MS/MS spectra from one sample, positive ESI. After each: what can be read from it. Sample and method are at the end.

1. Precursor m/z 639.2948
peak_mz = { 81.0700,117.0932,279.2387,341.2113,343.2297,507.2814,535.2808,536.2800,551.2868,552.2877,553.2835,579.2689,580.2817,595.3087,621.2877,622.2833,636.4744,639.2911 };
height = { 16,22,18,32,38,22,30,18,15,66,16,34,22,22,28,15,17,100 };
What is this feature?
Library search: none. Formula: undetermined. Fragments with one fitting formula: 81.0700 C6H9+. Elutes at 518 s.

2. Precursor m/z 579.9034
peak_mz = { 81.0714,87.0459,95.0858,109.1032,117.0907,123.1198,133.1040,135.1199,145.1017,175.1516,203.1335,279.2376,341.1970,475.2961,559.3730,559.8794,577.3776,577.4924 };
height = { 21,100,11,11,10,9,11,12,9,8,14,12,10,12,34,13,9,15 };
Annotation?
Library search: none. Formula: undetermined. Fragments with one fitting formula: 145.1017 C11H13+, 95.0858 C7H11+. Elutes at 521 s.

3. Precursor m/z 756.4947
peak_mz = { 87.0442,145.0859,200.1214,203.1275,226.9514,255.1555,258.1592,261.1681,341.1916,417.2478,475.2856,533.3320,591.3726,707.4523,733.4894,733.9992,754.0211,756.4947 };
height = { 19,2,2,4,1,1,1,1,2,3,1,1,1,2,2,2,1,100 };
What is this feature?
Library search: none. Formula: undetermined. Fragments with one fitting formula: 145.0859 C7H13O3+, 87.0442 C4H7O2+. Elutes at 559 s.

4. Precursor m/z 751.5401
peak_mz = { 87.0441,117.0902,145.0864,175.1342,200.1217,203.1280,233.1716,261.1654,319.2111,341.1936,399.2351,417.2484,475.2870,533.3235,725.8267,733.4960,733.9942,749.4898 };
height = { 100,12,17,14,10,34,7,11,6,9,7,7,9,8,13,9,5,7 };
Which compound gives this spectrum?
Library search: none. Formula: undetermined. Fragments with one fitting formula: 145.0864 C7H13O3+, 87.0441 C4H7O2+. Elutes at 559 s.

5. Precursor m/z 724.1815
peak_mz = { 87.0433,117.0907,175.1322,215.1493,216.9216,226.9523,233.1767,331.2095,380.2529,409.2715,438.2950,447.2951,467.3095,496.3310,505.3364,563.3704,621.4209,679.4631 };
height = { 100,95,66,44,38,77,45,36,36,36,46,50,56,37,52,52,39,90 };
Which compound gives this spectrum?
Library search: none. Formula: undetermined. Fragments with one fitting formula: 87.0433 C4H7O2+. Elutes at 559 s.

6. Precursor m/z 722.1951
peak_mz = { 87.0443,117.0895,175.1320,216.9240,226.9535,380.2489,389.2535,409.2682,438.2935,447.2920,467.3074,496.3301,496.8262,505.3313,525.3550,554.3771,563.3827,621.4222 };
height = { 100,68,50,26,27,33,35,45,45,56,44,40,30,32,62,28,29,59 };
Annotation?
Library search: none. Formula: undetermined. Fragments with one fitting formula: 87.0443 C4H7O2+. Elutes at 561 s.

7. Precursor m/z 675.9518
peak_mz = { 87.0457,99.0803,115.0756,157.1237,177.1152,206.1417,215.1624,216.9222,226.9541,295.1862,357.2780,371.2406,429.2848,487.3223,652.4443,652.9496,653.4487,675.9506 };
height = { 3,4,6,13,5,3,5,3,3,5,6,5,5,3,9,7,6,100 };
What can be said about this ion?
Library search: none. Formula: undetermined. Fragments with one fitting formula: 115.0756 C6H11O2+, 99.0803 C6H11O+. Elutes at 562 s.

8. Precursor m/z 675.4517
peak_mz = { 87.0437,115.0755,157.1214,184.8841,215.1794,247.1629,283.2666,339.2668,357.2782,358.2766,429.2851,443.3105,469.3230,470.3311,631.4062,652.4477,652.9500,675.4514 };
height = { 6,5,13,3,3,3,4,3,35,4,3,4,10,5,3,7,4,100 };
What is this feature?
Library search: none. Formula: undetermined. Fragments with one fitting formula: 115.0755 C6H11O2+, 87.0437 C4H7O2+. Elutes at 564 s.

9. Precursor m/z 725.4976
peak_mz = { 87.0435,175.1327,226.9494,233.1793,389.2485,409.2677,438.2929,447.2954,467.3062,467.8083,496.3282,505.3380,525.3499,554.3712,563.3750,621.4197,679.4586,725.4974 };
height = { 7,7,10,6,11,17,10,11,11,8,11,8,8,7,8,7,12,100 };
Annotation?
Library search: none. Formula: undetermined. Fragments with one fitting formula: 87.0435 C4H7O2+. Elutes at 566 s.

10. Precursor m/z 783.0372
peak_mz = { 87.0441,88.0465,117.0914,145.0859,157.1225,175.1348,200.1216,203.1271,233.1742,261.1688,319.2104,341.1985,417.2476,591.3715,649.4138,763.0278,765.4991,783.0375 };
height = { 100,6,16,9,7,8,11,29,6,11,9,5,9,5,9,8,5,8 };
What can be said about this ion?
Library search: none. Formula: undetermined. Fragments with one fitting formula: 157.1225 C9H17O2+, 145.0859 C7H13O3+, 117.0914 C6H13O2+, 87.0441 C4H7O2+. Elutes at 566 s.

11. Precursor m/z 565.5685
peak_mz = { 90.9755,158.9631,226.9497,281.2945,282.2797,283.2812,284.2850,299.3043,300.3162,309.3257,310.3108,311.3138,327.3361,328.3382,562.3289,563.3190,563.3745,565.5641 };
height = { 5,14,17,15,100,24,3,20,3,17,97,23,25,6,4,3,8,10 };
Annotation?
Likely N-[2-(hexadecanoylamino)ethyl]octadecanamide, CCCCCCCCCCCCCCCCCC(=O)NCCNC(=O)CCCCCCCCCCCCCCC or a close isomer (C36H72N2O2, [M+H]+). Estimated probability 0.72. Elutes at 567 s.
Annotated peaks: 281.2945 C18H37N2+; 282.2797 C18H36NO+; 299.3043 C18H39N2O+; 309.3257 C20H41N2+; 310.3108 C20H40NO+; 327.3361 C20H43N2O+; 565.5641 C36H73N2O2+ precursor
Possible structures for C36H72N2O2 [M+H]+ (probability): 0.72 N-[2-(hexadecanoylamino)ethyl]octadecanamide, CCCCCCCCCCCCCCCCCC(=O)NCCNC(=O)CCCCCCCCCCCCCCC; 0.28 other

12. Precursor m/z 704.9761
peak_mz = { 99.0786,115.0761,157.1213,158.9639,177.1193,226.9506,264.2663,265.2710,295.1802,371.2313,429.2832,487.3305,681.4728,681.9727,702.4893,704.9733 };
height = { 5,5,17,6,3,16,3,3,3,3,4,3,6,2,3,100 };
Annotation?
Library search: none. Candidate ion formulas, none certain: C18H21BrF2KN4O16+ (score 0.99, explains 51%). Top candidate: [M+K]+ of C18H21BrF2N4O16. If C18H21BrF2KN4O16+: fragments: 177.1193 C8H15F2N2+, 157.1213 C9H17O2+, 115.0761 C6H11O2+. Elutes at 570 s.

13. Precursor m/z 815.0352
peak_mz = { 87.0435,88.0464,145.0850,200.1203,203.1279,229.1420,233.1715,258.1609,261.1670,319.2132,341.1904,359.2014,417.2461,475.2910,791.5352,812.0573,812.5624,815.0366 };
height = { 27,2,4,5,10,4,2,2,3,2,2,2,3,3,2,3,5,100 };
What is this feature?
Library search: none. Formula: undetermined. Fragments with one fitting formula: 87.0435 C4H7O2+. Elutes at 575 s.

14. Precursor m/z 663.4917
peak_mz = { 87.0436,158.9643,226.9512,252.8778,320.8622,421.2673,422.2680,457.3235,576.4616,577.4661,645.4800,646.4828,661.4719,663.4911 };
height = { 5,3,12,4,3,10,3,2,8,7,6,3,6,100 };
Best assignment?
Best ion formula, uncertain: C36H68N2NaO7+. The call may need more than this one scan. Estimated probability 0.65. Elutes at 580 s.
Annotated peaks: 87.0436 C4H7O2+; 421.2673 C21H38N2NaO5+; 457.3235 C22H46N2NaO6+; 645.4800 C36H66N2NaO6+ loss of H2O; 663.4911 C36H68N2NaO7+ precursor
Possible structures for C36H68N2O7 [M+Na]+ (probability): 0.18 CC(C)CCCCCCCCCCCC(=O)OC(CCCCCCCCCCC(C)C)CC(=O)NCC(=O)NC(CO)C(=O)O; 0.06 Topostin D (D640), CCCCCCCCCCCCCC(CC(=O)NCC(=O)NC(CO)C(=O)O)OC(=O)CCCCCCCCCCCC(C)C; 0.76 other

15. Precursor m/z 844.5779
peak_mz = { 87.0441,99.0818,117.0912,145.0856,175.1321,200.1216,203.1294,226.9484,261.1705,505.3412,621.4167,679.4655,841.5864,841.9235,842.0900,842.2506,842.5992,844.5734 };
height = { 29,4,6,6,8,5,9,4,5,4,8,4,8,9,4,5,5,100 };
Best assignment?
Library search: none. Formula: undetermined. Fragments with one fitting formula: 117.0912 C6H13O2+, 87.0441 C4H7O2+. Elutes at 582 s.

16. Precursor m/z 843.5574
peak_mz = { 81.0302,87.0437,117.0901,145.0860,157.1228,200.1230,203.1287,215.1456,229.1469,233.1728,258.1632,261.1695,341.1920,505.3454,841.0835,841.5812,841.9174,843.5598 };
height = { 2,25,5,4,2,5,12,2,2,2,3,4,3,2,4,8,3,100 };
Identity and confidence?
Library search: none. Formula: undetermined. Fragments with one fitting formula: 157.1228 C9H17O2+, 145.0860 C7H13O3+, 87.0437 C4H7O2+. Elutes at 583 s.

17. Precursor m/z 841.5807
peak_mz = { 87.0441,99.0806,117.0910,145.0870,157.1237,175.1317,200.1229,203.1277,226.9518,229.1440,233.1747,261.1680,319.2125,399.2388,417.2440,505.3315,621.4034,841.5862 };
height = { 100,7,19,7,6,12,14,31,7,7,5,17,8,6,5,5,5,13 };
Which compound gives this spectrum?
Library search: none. Formula: undetermined. Fragments with one fitting formula: 117.0910 C6H13O2+, 99.0806 C6H11O+, 87.0441 C4H7O2+. Elutes at 583 s.

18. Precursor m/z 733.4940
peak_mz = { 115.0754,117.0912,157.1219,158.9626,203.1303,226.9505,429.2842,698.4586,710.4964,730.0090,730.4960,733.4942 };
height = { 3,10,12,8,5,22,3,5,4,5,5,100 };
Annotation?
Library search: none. Formula: undetermined. Precursor loses H2O + NH3 to 698.4586. Fragments with one fitting formula: 117.0912 C6H13O2+, 115.0754 C6H11O2+. Elutes at 584 s.

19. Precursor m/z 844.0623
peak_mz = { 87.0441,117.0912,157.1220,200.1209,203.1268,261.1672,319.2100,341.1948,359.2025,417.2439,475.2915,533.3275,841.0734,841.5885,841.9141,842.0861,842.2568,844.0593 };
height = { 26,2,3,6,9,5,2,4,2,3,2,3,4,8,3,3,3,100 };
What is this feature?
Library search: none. Formula: undetermined. Fragments with one fitting formula: 117.0912 C6H13O2+, 87.0441 C4H7O2+. Elutes at 586 s.

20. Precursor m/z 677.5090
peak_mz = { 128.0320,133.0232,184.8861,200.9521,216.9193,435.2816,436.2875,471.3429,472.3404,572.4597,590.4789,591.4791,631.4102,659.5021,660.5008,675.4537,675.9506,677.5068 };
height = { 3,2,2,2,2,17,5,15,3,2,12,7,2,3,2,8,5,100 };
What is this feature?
Best ion formula, uncertain: C37H70N2NaO7+. The call may need more than this one scan. Estimated probability 0.65. Elutes at 591 s.
Annotated peaks: 128.0320 C3H7NNaO3+; 435.2816 C22H40N2NaO5+; 472.3404 C27H47NNaO4+; 590.4789 C36H64NO5+ loss of CH6NNaO2; 677.5068 C37H70N2NaO7+ precursor
Possible structures for C37H70N2O7 [M+Na]+ (probability): 0.30 CC(C)CCCCCCCCCCCC(=O)OC(CCCCCCCCCCCC(C)C)CC(=O)NCC(=O)NC(CO)C(=O)O; 0.04 NAGlySer 15:0/17:0, CCCCCCCCCCCCCCC(=O)OC(CCCCCCCC)CCCCCCCC(=O)NCC(=O)NC(CO)C(=O)O; 0.03 CCCC(C)CCCCCCCCCC(CC(=O)NCC(=O)NC(CO)C(=O)O)OC(=O)CCCCCCCCCCCC(C)C; 0.63 other

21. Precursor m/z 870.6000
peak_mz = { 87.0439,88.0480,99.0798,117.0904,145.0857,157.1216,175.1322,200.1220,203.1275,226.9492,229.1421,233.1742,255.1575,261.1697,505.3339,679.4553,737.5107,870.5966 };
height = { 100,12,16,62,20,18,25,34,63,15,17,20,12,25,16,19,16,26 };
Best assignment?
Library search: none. Formula: undetermined. Fragments with one fitting formula: 145.0857 C7H13O3+, 87.0439 C4H7O2+. Elutes at 594 s.

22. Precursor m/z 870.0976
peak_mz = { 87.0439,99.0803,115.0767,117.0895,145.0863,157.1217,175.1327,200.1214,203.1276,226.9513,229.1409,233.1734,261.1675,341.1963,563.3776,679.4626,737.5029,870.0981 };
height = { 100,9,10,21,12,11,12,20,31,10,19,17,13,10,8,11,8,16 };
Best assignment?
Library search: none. Formula: undetermined. Fragments with one fitting formula: 145.0863 C7H13O3+, 99.0803 C6H11O+, 87.0439 C4H7O2+. Elutes at 595 s.

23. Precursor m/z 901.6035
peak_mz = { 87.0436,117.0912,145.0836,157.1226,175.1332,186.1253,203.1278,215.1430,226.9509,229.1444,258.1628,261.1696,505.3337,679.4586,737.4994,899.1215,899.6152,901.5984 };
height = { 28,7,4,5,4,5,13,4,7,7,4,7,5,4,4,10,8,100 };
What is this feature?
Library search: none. Formula: undetermined. Fragments with one fitting formula: 157.1226 C9H17O2+, 117.0912 C6H13O2+, 87.0436 C4H7O2+. Elutes at 606 s.

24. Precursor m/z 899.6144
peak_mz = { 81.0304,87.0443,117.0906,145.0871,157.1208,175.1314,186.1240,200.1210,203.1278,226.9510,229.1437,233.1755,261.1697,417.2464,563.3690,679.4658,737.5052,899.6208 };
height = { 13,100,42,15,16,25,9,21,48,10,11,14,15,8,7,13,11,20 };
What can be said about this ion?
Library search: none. Formula: undetermined. Fragments with one fitting formula: 87.0443 C4H7O2+. Elutes at 606 s.

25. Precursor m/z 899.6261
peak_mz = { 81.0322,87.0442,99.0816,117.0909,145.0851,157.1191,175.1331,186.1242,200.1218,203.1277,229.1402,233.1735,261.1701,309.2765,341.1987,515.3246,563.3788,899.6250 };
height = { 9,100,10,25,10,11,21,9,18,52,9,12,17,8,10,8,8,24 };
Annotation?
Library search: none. Formula: undetermined. Fragments with one fitting formula: 117.0909 C6H13O2+, 87.0442 C4H7O2+. Elutes at 608 s.

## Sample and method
Sample origin: Mus musculus
MS platform: maXis
Study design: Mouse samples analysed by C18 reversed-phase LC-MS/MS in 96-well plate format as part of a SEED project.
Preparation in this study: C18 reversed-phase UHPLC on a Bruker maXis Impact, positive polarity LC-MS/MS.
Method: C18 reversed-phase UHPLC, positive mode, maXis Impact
Project: SEED - select analysis files
